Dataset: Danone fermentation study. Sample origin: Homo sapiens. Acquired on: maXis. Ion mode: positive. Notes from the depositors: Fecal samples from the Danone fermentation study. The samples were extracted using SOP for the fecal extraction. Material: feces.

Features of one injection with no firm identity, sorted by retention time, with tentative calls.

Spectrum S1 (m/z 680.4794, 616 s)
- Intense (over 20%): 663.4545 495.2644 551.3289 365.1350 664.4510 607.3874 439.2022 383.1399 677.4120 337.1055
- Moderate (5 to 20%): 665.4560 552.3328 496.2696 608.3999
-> Best ion formula, uncertain: C42H67NO4P+.
Peak assignments: 383.1399 C22H24O4P+; 439.2022 C26H32O4P+; 495.2644 C30H40O4P+ (C12H27N lost); 551.3289 C34H48O4P+ (C8H19N lost); 608.3999 C38H57O4P+•; 663.4545 C42H64O4P+ (NH3 lost); 664.4510 C41H63NO4P+ (CH4 lost)

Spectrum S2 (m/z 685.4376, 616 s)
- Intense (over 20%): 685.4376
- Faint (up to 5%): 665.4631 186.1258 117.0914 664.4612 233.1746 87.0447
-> Best ion formula, uncertain: C42H63NaO4P+. This ion alone may not settle the call.

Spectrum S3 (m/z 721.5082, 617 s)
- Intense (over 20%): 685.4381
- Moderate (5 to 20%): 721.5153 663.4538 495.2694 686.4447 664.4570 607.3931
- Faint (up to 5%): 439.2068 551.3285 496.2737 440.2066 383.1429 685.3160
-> Best ion formula, uncertain: C44H70N2O4P+. This ion alone may not settle the call. Some main peaks are unassigned, so the spectrum may be mixed.

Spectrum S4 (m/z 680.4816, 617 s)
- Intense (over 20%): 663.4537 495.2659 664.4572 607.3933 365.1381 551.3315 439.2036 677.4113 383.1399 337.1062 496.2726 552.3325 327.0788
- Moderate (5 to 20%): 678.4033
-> [M+NH4]+ of C42H63O4P, probably Tris(2,4-di-tert-butylphenyl)phosphate, CC(C)(C)c1ccc(OP(=O)(Oc2ccc(C(C)(C)C)cc2C(C)(C)C)Oc2ccc(C(C)(C)C)cc2C(C)(C)C)c(C(C)(C)C)c1. Class: Organic phosphoric acids and derivatives.
Ranked candidates for C42H63O4P [M+NH4]+: Tris(2,4-di-tert-butylphenyl)phosphate, CC(C)(C)c1ccc(OP(=O)(Oc2ccc(C(C)(C)C)cc2C(C)(C)C)Oc2ccc(C(C)(C)C)cc2C(C)(C)C)c(C(C)(C)C)c1 (0.75); other (0.25)
Peak assignments: 383.1399 C22H24O4P+; 439.2036 C26H32O4P+; 495.2659 C30H40O4P+ (C12H27N lost); 496.2726 C30H41O4P+•; 551.3315 C34H48O4P+ (C8H19N lost); 607.3933 C38H56O4P+ (C4H11N lost); 663.4537 C42H64O4P+ (NH3 lost)

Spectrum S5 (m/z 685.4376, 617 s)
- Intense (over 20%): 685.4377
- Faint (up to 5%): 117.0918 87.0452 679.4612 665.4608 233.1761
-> Best ion formula, uncertain: C42H63NaO4P+. This ion alone may not settle the call.

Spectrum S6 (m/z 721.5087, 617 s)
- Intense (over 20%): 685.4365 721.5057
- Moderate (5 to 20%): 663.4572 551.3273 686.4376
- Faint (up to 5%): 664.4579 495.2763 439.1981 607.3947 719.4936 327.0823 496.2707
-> Best ion formula, uncertain: C44H70N2O4P+. This ion alone may not settle the call. Some main peaks are unassigned, so the spectrum may be mixed.

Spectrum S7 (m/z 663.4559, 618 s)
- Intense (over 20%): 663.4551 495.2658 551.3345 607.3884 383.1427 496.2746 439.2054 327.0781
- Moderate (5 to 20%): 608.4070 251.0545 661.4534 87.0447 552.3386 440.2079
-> Tentatively Tris(2,4-di-tert-butylphenyl)phosphate, CC(C)(C)c1ccc(OP(=O)(Oc2ccc(C(C)(C)C)cc2C(C)(C)C)Oc2ccc(C(C)(C)C)cc2C(C)(C)C)c(C(C)(C)C)c1 (C42H63O4P, [M+H]+).
Ranked candidates for C42H63O4P [M+H]+: Tris(2,4-di-tert-butylphenyl)phosphate, CC(C)(C)c1ccc(OP(=O)(Oc2ccc(C(C)(C)C)cc2C(C)(C)C)Oc2ccc(C(C)(C)C)cc2C(C)(C)C)c(C(C)(C)C)c1 (0.52); other (0.48)
Peak assignments: 327.0781 C18H16O4P+; 383.1427 C22H24O4P+; 439.2054 C26H32O4P+; 495.2658 C30H40O4P+ (C12H24 lost); 496.2746 C30H41O4P+•; 607.3884 C38H56O4P+ (C4H8 lost); 663.4551 C42H64O4P+ precursor

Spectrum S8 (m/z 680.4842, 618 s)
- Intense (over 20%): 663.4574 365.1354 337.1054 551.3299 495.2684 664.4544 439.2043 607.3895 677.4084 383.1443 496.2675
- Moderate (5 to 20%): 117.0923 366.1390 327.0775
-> [M+NH4]+ of C42H63O4P, probably Tris(2,4-di-tert-butylphenyl)phosphate, CC(C)(C)c1ccc(OP(=O)(Oc2ccc(C(C)(C)C)cc2C(C)(C)C)Oc2ccc(C(C)(C)C)cc2C(C)(C)C)c(C(C)(C)C)c1.

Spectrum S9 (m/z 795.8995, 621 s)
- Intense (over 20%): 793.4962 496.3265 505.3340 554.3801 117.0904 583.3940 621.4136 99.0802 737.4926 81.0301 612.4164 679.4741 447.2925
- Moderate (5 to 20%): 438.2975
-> No formula scored well. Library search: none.

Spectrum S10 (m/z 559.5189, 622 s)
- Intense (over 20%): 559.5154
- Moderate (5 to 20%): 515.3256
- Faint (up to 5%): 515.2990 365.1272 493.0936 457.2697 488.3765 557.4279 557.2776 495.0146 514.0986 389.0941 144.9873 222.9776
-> Ion formula C34H68N2NaO2+; adduct and structure open. This ion alone may not settle the call.

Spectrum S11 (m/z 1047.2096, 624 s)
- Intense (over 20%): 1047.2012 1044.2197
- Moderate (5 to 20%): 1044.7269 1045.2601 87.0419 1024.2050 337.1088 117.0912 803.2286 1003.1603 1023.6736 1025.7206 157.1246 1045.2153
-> Low-mass fragments fit 117.0912 C6H13O2+. No formula scored well. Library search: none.

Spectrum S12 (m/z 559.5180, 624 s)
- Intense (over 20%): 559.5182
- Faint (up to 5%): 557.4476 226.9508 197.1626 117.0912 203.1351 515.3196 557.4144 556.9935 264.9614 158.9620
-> Ion formula C34H68N2NaO2+; adduct and structure open. This ion alone may not settle the call.

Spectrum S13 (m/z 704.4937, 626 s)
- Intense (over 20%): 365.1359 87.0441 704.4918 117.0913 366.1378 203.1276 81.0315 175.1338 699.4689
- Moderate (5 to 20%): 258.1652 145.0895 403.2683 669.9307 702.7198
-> Low-mass fragments fit 117.0913 C6H13O2+, 87.0441 C4H7O2+. No formula scored well. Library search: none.

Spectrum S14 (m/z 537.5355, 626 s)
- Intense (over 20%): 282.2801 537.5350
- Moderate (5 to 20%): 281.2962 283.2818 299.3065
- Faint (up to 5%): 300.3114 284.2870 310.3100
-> [M+H]+ of C34H68N2O2; a weak lead is N-[2-(hexadecanoylamino)ethyl]hexadecanamide, CCCCCCCCCCCCCCCC(=O)NCCNC(=O)CCCCCCCCCCCCCCC or something close to it.
Ranked candidates for C34H68N2O2 [M+H]+: N-[2-(hexadecanoylamino)ethyl]hexadecanamide, CCCCCCCCCCCCCCCC(=O)NCCNC(=O)CCCCCCCCCCCCCCC (0.68); other (0.32)
Peak assignments: 281.2962 C18H37N2+; 282.2801 C18H36NO+; 299.3065 C18H39N2O+; 537.5350 C34H69N2O2+ precursor

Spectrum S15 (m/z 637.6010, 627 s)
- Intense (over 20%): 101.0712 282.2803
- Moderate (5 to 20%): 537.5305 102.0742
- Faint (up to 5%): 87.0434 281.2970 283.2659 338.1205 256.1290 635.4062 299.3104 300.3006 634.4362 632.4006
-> Reads as inorganic or metal-containing ion. This scan alone may not settle the call.

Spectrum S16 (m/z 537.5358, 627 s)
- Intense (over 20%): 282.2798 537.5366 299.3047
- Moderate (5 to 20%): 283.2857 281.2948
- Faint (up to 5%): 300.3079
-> [M+H]+ of C34H68N2O2; a weak lead is N-[2-(hexadecanoylamino)ethyl]hexadecanamide, CCCCCCCCCCCCCCCC(=O)NCCNC(=O)CCCCCCCCCCCCCCC or something close to it.
Ranked candidates for C34H68N2O2 [M+H]+: N-[2-(hexadecanoylamino)ethyl]hexadecanamide, CCCCCCCCCCCCCCCC(=O)NCCNC(=O)CCCCCCCCCCCCCCC (0.68); other (0.32)
Peak assignments: 281.2948 C18H37N2+; 282.2798 C18H36NO+; 299.3047 C18H39N2O+; 537.5366 C34H69N2O2+ precursor

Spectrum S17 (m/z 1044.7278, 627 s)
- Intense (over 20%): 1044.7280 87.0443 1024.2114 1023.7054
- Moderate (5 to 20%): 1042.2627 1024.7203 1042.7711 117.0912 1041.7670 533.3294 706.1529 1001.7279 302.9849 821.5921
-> Mass differences fit HF to 1024.7203. Low-mass fragments fit 117.0912 C6H13O2+, 87.0443 C4H7O2+. No formula scored well. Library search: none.

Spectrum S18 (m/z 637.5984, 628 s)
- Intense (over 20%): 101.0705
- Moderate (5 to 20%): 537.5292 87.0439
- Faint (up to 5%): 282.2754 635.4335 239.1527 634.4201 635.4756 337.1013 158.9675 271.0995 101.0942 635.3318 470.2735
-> Reads as inorganic or metal-containing ion. This scan alone may not settle the call.

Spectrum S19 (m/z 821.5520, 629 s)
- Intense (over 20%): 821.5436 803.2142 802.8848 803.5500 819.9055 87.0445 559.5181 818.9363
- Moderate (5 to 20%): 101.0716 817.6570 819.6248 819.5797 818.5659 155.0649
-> Low-mass fragments fit 101.0716 C4H9N2O+, 87.0445 C4H7O2+. No formula scored well. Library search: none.

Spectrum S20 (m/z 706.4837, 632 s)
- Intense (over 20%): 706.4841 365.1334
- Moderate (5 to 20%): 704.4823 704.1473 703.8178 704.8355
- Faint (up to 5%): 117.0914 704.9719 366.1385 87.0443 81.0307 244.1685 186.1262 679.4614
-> Low-mass fragments fit 117.0914 C6H13O2+, 87.0443 C4H7O2+. No formula scored well. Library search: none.

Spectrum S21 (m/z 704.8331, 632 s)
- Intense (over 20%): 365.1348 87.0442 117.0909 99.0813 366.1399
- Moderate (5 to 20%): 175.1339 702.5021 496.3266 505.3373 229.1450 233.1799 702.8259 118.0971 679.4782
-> Low-mass fragments fit 99.0813 C6H11O+, 87.0442 C4H7O2+. No formula scored well. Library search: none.

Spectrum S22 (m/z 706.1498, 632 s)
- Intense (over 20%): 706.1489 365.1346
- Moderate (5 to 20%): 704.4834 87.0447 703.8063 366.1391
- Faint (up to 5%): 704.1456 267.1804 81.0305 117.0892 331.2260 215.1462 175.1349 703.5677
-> Low-mass fragments fit 87.0447 C4H7O2+. No formula scored well. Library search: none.

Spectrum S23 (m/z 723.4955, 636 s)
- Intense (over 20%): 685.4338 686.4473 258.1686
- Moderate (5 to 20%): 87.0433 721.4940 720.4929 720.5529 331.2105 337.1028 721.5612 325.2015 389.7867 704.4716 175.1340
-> Low-mass fragments fit 87.0433 C4H7O2+. No formula scored well. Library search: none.

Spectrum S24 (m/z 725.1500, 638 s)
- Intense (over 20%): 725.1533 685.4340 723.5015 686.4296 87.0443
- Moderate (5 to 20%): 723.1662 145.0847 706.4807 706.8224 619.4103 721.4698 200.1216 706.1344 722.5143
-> Low-mass fragments fit 87.0443 C4H7O2+. No formula scored well. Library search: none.

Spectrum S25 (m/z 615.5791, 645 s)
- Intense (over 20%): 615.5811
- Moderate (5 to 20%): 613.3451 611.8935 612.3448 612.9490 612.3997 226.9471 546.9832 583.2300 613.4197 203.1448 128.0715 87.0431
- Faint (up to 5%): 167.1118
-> Best ion formula, uncertain: C38H76N2NaO2+. This ion alone may not settle the call.

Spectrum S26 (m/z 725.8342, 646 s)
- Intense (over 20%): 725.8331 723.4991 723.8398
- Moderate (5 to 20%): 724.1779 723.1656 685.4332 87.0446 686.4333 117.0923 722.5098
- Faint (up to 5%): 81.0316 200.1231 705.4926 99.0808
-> Low-mass fragments fit 99.0808 C6H11O+, 87.0446 C4H7O2+. No formula scored well. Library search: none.

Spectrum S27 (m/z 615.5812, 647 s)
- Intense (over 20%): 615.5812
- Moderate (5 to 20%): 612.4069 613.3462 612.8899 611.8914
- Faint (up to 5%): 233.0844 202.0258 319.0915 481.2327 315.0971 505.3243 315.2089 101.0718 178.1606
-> Best ion formula, uncertain: C38H76N2NaO2+. This ion alone may not settle the call.

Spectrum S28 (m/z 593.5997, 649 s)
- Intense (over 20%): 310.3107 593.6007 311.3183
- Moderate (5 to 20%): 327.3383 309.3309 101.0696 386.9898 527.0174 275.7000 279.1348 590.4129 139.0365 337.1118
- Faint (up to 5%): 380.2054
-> [M+H]+ of C38H76N2O2; a weak lead is CCCCCCCCCCCCCCCCCC(=O)NCCNC(=O)CCCCCCCCCCCCCCCCC or something close to it. This scan alone may not settle the call.
Ranked candidates for C38H76N2O2 [M+H]+: CCCCCCCCCCCCCCCCCC(=O)NCCNC(=O)CCCCCCCCCCCCCCCCC (0.62); CC(C)CCCCCCCCCCCCCCC(=O)NCCNC(=O)CCCCCCCCCCCCCCC(C)C (0.04); other (0.34)
Peak assignments: 310.3107 C20H40NO+; 327.3383 C20H43N2O+; 593.6007 C38H77N2O2+ precursor

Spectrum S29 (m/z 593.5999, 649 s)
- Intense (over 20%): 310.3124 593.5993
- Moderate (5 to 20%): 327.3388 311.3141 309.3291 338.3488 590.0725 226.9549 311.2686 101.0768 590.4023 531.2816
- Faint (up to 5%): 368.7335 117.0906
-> Best ion formula, uncertain: C38H77N2O2+.
